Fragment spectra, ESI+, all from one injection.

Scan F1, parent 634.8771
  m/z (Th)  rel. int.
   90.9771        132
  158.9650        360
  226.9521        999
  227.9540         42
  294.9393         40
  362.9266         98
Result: Reads as inorganic or metal-containing ion. RT = 741 s

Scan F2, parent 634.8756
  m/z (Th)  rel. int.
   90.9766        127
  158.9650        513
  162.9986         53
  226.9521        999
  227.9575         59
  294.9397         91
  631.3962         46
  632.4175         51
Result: Reads as inorganic or metal-containing ion. RT = 662 s

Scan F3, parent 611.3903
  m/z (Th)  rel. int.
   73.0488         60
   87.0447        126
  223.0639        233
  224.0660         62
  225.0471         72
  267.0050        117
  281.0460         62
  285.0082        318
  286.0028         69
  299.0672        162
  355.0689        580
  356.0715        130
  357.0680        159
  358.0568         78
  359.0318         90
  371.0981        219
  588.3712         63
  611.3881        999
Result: Reads as siloxane background ion. RT = 557 s

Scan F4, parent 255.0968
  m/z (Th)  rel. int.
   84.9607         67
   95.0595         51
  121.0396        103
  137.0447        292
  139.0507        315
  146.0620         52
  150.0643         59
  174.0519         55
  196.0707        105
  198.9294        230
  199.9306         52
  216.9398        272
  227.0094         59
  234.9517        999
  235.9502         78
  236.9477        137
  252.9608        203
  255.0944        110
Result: Ion formula probably C11H15N2O5+. Some main peaks are unassigned, so the spectrum may be mixed. RT = 38 s

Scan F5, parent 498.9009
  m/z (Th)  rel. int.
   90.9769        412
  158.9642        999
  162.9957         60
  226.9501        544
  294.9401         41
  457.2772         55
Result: Probably not a sample metabolite as such: salt cluster ion, C7H3O10F6Na6+. RT = 670 s

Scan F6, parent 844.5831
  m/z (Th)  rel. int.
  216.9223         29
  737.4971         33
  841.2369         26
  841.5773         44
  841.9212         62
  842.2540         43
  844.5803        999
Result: Ion formula probably C47H84NNaO8P+. RT = 609 s

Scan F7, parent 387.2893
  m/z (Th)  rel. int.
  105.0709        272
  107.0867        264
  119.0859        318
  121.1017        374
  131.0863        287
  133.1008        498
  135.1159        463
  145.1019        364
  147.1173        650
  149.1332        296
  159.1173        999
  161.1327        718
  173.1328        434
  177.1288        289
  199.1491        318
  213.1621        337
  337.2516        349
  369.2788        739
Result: [M+H-2H2O]+ of C25H42O5; probably COC(=O)CCC(C)C1CCC2C3C(O)C(O)C4CC(O)CCC4(C)C3CCC12C or a near isomer. Likely class: Steroids and steroid derivatives. RT = 356 s.
Ranked candidates: COC(=O)CCC(C)C1CCC2C3C(O)C(O)C4CC(O)CCC4(C)C3CCC12C as [M+H-2H2O]+ (23%) | COC(=O)CCC(C)C1CCC2C3C(O)CC4(O)CC(O)CCC4(C)C3CCC12C as [M+H-2H2O]+ (8%) | COC(=O)CCC(C)C1CCC2C3CC(=O)C4CC(O)CCC4(C)C3CCC12C as [M+H-H2O]+ (4%) | other (65%)
Peak formulas, by exact mass: 105.0709 = C8H9+ | 107.0867 = C8H11+ | 119.0859 = C9H11+ | 121.1017 = C9H13+ | 131.0863 = C10H11+ | 133.1008 = C10H13+ | 145.1019 = C11H13+ | 147.1173 = C11H15+ | 149.1332 = C11H17+ | 159.1173 = C12H15+ | 161.1327 = C12H17+ | 173.1328 = C13H17+ | 177.1288 = C12H17O+ | 199.1491 = C15H19+ | 369.2788 = C25H37O2+

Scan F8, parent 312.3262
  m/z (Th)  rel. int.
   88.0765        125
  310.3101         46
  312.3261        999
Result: Likely formula C20H41NO ([M+H]+, ion C20H42NO+). RT = 553 s.
Ranked candidates for C20H41NO [M+H]+: 4-hexadecylmorpholine, CCCCCCCCCCCCCCCCN1CCOCC1 (20%) | other (80%)
Peak formulas, by exact mass: 88.0765 = C4H10NO+ | 312.3261 = precursor

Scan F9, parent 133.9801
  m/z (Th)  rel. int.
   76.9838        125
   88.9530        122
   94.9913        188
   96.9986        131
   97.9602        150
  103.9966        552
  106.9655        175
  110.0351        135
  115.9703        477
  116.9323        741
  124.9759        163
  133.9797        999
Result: Reads as inorganic or metal-containing ion. RT = 78 s

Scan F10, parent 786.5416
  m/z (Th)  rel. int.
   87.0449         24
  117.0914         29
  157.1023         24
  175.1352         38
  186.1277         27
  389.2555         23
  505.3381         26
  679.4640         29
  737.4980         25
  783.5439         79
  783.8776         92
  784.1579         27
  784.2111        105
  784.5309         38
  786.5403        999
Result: Low-mass fragments fit 157.1023 C12H13+, 117.0914 C6H13O2+, 87.0449 C4H7O2+. Formula: undetermined. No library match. RT = 586 s

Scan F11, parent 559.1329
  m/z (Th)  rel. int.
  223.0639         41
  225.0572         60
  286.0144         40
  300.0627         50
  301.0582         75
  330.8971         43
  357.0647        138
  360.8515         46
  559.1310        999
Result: Reads as siloxane background ion. A better scan would help confirm this. RT = 531 s

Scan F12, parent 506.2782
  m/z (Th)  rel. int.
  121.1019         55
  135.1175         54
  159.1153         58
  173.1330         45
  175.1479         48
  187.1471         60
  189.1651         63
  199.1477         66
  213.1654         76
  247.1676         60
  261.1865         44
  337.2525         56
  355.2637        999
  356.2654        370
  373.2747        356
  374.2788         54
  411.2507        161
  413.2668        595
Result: Low-mass fragments fit 135.1175 C10H15+, 121.1019 C9H13+. Formula: undetermined. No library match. RT = 309 s

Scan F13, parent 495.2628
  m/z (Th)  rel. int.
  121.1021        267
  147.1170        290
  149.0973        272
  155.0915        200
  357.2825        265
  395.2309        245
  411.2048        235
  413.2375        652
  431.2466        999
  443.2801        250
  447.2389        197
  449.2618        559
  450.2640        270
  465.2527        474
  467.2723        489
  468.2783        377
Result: Precursor loses CH2O to 465.2527, CH2O2 + H2O to 431.2466. Low-mass fragments fit 149.0973 C10H13O+, 147.1170 C11H15+, 121.1021 C9H13+. Formula: undetermined. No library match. RT = 354 s

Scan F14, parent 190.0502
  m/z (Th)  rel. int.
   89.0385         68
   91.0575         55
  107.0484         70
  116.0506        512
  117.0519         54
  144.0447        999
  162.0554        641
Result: Likely Kynurenic acid, O=C(O)c1cc(=O)c2ccccc2[nH]1 (C10H7NO3, [M+H]+). Likely class: Quinolines and derivatives. RT = 243 s.
Ranked candidates for C10H7NO3 [M+H]+: Kynurenic acid, O=C(O)c1cc(=O)c2ccccc2[nH]1 (76%) | 8-hydroxy-2-quinolinecarboxylic acid, O=C(O)c1ccc2cccc(O)c2n1 (5%) | other (19%)
Peak formulas, by exact mass: 89.0385 = C7H5+ | 107.0484 = C7H7O+ | 116.0506 = C8H6N+ | 144.0447 = C9H6NO+ | 162.0554 = C9H8NO2+

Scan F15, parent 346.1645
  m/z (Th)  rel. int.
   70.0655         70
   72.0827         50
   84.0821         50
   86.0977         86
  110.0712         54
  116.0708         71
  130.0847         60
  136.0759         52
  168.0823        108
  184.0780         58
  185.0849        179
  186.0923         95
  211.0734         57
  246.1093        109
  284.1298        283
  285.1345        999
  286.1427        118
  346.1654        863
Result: Precursor loses C2H4O2 to 286.1427. Low-mass fragments fit 136.0759 C8H10NO+, 116.0708 C5H10NO2+, 110.0712 C5H8N3+, 70.0655 C4H8N+. Formula: undetermined. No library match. RT = 186 s

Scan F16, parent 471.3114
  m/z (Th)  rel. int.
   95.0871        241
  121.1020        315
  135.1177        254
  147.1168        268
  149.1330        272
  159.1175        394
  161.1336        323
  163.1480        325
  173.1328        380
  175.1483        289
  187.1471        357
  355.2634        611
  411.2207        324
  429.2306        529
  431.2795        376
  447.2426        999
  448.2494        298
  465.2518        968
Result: Ion formula C29H43O5+; adduct and structure open. A better scan would help confirm this. RT = 319 s

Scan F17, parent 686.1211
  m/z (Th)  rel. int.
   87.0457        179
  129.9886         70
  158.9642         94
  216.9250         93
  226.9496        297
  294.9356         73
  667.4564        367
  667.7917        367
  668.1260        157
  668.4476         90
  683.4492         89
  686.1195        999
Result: Reads as inorganic or metal-containing ion. A better scan would help confirm this. RT = 685 s

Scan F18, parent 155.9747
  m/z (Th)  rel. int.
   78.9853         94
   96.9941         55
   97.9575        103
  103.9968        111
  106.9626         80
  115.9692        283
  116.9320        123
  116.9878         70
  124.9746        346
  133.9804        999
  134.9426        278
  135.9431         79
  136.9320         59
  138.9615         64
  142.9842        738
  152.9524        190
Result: Reads as inorganic or metal-containing ion. RT = 93 s

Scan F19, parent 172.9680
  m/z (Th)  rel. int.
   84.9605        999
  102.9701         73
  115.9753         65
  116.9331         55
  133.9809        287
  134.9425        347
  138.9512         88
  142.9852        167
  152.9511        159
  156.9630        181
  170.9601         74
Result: Reads as inorganic or metal-containing ion. RT = 87 s

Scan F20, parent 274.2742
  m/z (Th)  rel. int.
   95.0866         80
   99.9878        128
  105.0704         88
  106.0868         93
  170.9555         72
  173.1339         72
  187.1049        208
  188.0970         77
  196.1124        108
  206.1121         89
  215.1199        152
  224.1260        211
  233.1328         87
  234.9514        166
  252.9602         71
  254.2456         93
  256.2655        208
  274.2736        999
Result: Ion formula probably C16H36NO2+. RT = 345 s

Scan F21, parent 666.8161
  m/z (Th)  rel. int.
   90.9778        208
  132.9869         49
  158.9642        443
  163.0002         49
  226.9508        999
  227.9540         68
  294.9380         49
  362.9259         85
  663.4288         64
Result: Reads as inorganic or metal-containing ion. RT = 701 s

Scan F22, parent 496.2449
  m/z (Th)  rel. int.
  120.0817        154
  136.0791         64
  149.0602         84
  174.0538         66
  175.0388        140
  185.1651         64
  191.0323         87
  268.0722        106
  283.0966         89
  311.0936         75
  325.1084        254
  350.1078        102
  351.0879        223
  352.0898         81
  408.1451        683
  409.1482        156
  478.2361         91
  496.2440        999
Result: Likely formula C27H33N3O6 ([M+H]+, ion C27H34N3O6+). RT = 230 s.
Ranked candidates for C27H33N3O6 [M+H]+: COc1ccc2cc1Oc1cc(cc(OC)c1O)C=CC(=O)NCCCCNCCCNC(=O)C=C2 (7%) | COc1cc2cc(OC)c1C=CC(=O)NCCCCNCCCNC(=O)C=Cc1ccc(O)c(c1)O2 (4%) | COc1cc2ccc1Oc1cc(cc(OC)c1O)C=CC(=O)NCCCCNCCCNC(=O)C=C2 (in silico) (4%) | other (85%)
Peak formulas, by exact mass: 120.0817 = C8H10N+ | 149.0602 = C9H9O2+ | 175.0388 = C10H7O3+ | 185.1651 = C10H21N2O+ | 191.0323 = C8H5N3O3+• | 268.0722 = C14H10N3O3+ | 283.0966 = C17H15O4+ | 311.0936 = C18H15O5+ | 325.1084 = C19H17O5+ | 351.0879 = C20H15O6+ | 408.1451 = C23H22NO6+ | 478.2361 = C27H32N3O5+ | 496.2440 = precursor

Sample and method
Sample origin: Mus musculus
MS platform: maXis
Preparation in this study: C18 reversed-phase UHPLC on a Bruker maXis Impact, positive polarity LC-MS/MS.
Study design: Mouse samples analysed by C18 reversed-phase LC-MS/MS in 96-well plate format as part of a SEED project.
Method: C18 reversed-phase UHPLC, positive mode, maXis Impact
Dataset: SEED - select analysis files
Tags: SEED
Accession: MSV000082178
